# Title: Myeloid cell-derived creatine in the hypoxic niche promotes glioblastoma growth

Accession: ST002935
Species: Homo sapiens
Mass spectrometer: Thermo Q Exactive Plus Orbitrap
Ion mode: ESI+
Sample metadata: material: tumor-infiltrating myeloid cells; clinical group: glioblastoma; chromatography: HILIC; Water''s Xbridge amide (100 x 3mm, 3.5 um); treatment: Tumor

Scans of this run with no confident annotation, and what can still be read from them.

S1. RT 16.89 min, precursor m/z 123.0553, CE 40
123.0552, 999 "C6H7N2O+ precursor"
80.0494, 96 "C5H6N+ (loss of HNCO)"
96.0443, 26 "C5H6NO+ (loss of HCN)"
78.9555, 19
106.0285, 11 "C6H4NO+ (loss of NH3)"
95.0603, 6 "C5H7N2+ (loss of CO)"
53.0514, 5
-> Likely Nicotinamide, NC(=O)c1cccnc1 (C6H6N2O, [M+H]+). Class: Pyridines and derivatives. Estimated probability 0.86.
Chance of each structure for C6H6N2O [M+H]+: 0.86 Nicotinamide, NC(=O)c1cccnc1; 0.14 something else

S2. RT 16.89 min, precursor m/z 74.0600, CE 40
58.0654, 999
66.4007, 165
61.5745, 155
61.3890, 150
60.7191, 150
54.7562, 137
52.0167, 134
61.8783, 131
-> The ion is C3H8NO+. A better scan would help confirm this. Some main peaks are unassigned, so the spectrum may be mixed.

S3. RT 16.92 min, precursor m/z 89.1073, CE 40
72.0808, 999 "C4H10N+ (loss of NH3)"
72.0442, 79
-> Likely formula C4H12N2 ([M+H]+, ion C4H13N2+). Estimated probability 0.78.
Chance of each structure for C4H12N2 [M+H]+: 0.11 Putrescine, NCCCCN; 0.89 something else

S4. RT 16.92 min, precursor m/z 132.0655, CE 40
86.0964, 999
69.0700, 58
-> Best ion formula, uncertain: C5H10NO3+. The call may need more than this one scan. Some main peaks are unassigned, so the spectrum may be mixed. The spectrum may be mixed.

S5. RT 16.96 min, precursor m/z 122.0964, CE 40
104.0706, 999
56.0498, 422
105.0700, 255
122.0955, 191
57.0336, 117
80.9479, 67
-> The ion is C8H12N+. The spectrum may be mixed.

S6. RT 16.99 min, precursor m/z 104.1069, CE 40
58.0654, 999 "C3H8N+ (loss of C2H6O)"
87.0441, 634
104.1068, 549 "C5H14NO+ precursor"
69.0335, 181
86.0599, 158
60.0809, 114 "C3H10N+ (loss of C2H4O)"
62.0600, 59 "C2H8NO+ (loss of C3H6)"
-> [M]+ of C5H14NO; probably Choline, C[N+](C)(C)CCO or a near isomer. Estimated probability 0.80. The spectrum may be mixed.
Chance of each structure for C5H14NO [M]+: 0.47 Choline, C[N+](C)(C)CCO; 0.53 something else

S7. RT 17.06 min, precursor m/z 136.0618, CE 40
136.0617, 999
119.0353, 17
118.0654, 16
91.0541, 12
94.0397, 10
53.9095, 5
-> The ion is C5H6N5+. May be an in-source fragment.

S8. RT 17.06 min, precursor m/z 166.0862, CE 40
120.0807, 999 "C8H10N+ (loss of CH2O2)"
143.0359, 111
120.0198, 94
102.0090, 48
87.0439, 48 "C4H7O2+ (loss of C5H5N)"
119.0189, 46
-> [M+H]+ of C9H11NO2; probably Phenylalanine, NC(Cc1ccccc1)C(=O)O or a near isomer. Estimated probability 0.72. The spectrum may be mixed.
Chance of each structure for C9H11NO2 [M+H]+: 0.46 Phenylalanine, NC(Cc1ccccc1)C(=O)O; 0.54 something else

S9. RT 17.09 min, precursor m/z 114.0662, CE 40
114.0661, 999 "C4H8N3O+ precursor"
86.0712, 135 "C3H8N3+ (loss of CO)"
72.0442, 18 "C3H6NO+ (loss of CH2N2)"
71.0290, 16
96.0807, 13
79.0545, 12
97.0647, 11
-> Tentatively Creatinine, CN1CC(=O)NC1=N or a related isomer (C4H7N3O, [M+H]+). Class: Carboxylic acids and derivatives. Estimated probability 0.52.
Chance of each structure: 0.37 Creatinine, CN1CC(=O)NC1=N as [M+H]+; 0.07 Creatine, CN(CC(=O)O)C(=N)N as [M+H-H2O]+; 0.56 something else

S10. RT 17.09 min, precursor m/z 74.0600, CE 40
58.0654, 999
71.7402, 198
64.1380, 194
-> The ion is C3H8NO+. A better scan would help confirm this.

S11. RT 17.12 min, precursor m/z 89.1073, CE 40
72.0808, 999 "C4H10N+ (loss of NH3)"
72.0442, 49
68.6304, 42
-> Tentatively Putrescine, NCCCCN or a related isomer (C4H12N2, [M+H]+). Class: Organonitrogen compounds. Estimated probability 0.62.
Chance of each structure for C4H12N2 [M+H]+: 0.46 Putrescine, NCCCCN; 0.54 something else

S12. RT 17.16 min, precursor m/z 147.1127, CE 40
73.0840, 999
72.0809, 817 "C4H10N+ (loss of C2H5NO2)"
84.0808, 557 "C5H10N+ (loss of CH5NO2)"
113.1156, 472
130.1423, 188
147.1127, 187 "C6H15N2O2+ precursor"
84.0445, 167 "C4H6NO+ (loss of C2H9NO)"
130.0864, 136 "C6H12NO2+ (loss of NH3)"
123.9651, 99
107.0120, 93
103.9329, 84
136.0718, 83
92.9597, 82
-> The ion is C6H15N2O2+. Estimated probability 1.00. The spectrum may be mixed.

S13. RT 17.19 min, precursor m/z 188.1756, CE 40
72.0808, 999 "C4H10N+"
100.0756, 885 "C5H10NO+ (loss of C4H12N2)"
171.1491, 149 "C9H19N2O+ (loss of NH3)"
117.1021, 62 "C5H13N2O+ (loss of C4H9N)"
-> [M+H]+ of C9H21N3O; probably N8-Acetylspermidine, CC(=O)NCCCCNCCCN or a near isomer. Class: Carboximidic acids and derivatives. Estimated probability 0.72.
Chance of each structure for C9H21N3O [M+H]+: 0.30 N1-Acetylspermidine, CC(=O)NCCCNCCCCN; 0.06 N8-Acetylspermidine, CC(=O)NCCCCNCCCN; 0.64 something else

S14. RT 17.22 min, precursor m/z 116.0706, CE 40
70.0651, 999 "C4H8N+ pyrrolinium (proline/pyrrolidine immonium)"
116.0705, 297 "C5H10NO2+ precursor"
-> C5H9NO2, seen as [M+H]+; assigned to Proline, O=C(O)C1CCCN1. Class: Carboxylic acids and derivatives. A better scan would help confirm this. Estimated probability 0.90.
Chance of each structure for C5H9NO2 [M+H]+: 0.90 Proline, O=C(O)C1CCCN1; 0.10 something else

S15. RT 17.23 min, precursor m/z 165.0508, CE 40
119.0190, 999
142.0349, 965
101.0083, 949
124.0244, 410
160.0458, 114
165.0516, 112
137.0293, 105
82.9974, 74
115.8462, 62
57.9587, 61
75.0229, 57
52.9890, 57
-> Likely magnesium adduct ion: MgC6H9N2O2+. Estimated probability 0.94.
